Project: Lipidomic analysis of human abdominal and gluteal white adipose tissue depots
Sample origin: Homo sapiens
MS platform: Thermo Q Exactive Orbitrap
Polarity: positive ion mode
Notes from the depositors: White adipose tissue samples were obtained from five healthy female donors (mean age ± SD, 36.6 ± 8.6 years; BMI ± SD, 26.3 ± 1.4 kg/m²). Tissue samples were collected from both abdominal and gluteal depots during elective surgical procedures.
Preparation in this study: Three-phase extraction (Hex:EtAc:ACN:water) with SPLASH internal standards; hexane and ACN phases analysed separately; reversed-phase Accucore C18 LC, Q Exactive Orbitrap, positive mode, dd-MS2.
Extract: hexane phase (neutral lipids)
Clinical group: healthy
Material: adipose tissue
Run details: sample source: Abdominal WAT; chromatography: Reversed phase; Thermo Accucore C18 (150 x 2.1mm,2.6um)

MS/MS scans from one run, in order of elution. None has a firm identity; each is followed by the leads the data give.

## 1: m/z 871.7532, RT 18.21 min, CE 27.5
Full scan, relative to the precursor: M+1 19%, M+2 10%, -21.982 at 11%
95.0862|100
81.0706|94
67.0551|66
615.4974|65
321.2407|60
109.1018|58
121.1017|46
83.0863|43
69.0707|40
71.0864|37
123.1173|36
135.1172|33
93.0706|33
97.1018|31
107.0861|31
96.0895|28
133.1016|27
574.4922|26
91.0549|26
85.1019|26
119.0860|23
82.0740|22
Best ion formula, uncertain: C54H99N2O6+. This ion alone may not settle the call. Confidence 0.89.

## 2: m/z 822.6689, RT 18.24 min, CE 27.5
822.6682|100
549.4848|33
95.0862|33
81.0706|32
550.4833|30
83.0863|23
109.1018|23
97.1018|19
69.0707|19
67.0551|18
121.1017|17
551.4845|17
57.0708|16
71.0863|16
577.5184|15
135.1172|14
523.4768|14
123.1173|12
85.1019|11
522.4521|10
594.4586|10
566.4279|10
Small ions: 109.1018 C8H13+, 97.1018 C7H13+, 95.0862 C7H11+, 83.0863 C6H11+, 81.0706 C6H9+.

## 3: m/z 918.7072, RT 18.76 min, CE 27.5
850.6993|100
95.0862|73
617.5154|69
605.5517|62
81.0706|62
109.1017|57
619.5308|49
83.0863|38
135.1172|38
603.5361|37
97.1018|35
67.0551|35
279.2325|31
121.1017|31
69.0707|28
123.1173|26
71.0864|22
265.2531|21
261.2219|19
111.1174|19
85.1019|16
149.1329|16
Small ions: 109.1017 C8H13+, 97.1018 C7H13+, 95.0862 C7H11+, 83.0863 C6H11+, 81.0706 C6H9+. The spectrum may be mixed.

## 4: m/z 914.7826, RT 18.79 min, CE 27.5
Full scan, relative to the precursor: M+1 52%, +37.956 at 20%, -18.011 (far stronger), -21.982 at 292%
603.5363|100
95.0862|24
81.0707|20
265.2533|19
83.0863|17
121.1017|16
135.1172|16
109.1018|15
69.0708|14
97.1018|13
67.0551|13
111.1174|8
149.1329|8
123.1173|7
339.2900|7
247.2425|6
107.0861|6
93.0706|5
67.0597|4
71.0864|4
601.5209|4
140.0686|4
Fragment formulas: 603.5363 C39H71O4+, 95.0862 C7H11+, 81.0707 C6H9+. Best ion formula, uncertain: C57H104NO7+.

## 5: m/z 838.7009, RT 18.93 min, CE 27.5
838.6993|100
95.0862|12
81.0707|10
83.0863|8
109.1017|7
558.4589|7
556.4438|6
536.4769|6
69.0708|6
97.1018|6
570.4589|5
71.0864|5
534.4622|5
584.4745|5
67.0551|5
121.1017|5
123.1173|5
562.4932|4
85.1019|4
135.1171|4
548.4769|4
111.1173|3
Best ion formula, uncertain: C52H94NaO6+.

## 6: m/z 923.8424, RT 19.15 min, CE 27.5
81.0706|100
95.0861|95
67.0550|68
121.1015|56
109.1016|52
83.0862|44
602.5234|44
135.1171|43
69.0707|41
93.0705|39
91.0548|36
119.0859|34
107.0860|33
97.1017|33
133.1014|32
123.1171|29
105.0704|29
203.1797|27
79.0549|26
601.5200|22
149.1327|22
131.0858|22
Small ions: 109.1016 C8H13+, 95.0861 C7H11+, 83.0862 C6H11+, 81.0706 C6H9+, 67.0550 C5H7+. The spectrum may be mixed.

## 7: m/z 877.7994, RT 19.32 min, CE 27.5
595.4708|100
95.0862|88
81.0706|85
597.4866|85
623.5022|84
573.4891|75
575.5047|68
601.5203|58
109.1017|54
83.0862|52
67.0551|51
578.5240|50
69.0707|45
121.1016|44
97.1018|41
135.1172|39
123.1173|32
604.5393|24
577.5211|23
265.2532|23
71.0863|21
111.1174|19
Small ions: 109.1017 C8H13+, 95.0862 C7H11+, 83.0862 C6H11+, 81.0706 C6H9+, 67.0551 C5H7+. The spectrum may be mixed.

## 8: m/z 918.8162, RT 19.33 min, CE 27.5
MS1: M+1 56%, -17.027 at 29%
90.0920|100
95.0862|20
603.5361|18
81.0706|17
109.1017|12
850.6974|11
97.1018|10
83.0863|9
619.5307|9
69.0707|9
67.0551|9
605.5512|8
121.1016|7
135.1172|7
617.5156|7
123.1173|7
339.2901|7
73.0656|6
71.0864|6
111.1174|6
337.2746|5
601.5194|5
Small ions: 109.1017 C8H13+, 97.1018 C7H13+, 95.0862 C7H11+, 90.0920 C4H12NO+, 81.0706 C6H9+.
